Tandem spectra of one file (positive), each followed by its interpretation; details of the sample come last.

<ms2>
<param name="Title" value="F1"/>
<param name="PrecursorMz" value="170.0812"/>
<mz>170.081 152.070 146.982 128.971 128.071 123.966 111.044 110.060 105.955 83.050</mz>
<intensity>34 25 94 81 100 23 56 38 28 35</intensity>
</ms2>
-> The ion is C8H12NO3+. This scan alone may not settle the call. Elutes at 74 s.
Annotated peaks: m/z 83.050 C5H7O+ (loss of C3H5NO2); m/z 110.060 C6H8NO+ (loss of C2H4O2); m/z 111.044 C6H7O2+ (loss of C2H5NO); m/z 128.071 C6H10NO2+ (loss of C2H2O); m/z 152.070 C8H10NO2+ (loss of H2O); m/z 170.081 precursor

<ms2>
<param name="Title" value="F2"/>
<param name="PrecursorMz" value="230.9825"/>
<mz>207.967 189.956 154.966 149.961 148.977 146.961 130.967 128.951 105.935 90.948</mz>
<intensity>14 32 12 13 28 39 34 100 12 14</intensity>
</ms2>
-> Likely inorganic or metal-containing ion. Elutes at 68 s.

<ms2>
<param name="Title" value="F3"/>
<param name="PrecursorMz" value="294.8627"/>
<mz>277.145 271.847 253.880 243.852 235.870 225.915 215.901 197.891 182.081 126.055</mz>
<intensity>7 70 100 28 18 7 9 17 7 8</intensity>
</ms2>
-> Likely inorganic or metal-containing ion. Elutes at 79 s.

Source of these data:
Source given for the study: environmental samples
Instrument: Q Exactive
Preparation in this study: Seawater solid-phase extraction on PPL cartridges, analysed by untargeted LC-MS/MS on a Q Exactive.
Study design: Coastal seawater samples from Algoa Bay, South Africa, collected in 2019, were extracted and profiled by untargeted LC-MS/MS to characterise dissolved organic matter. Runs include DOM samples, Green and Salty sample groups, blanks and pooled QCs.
Material: coastal sea water DOM
Extract: PPL solid-phase extraction
Data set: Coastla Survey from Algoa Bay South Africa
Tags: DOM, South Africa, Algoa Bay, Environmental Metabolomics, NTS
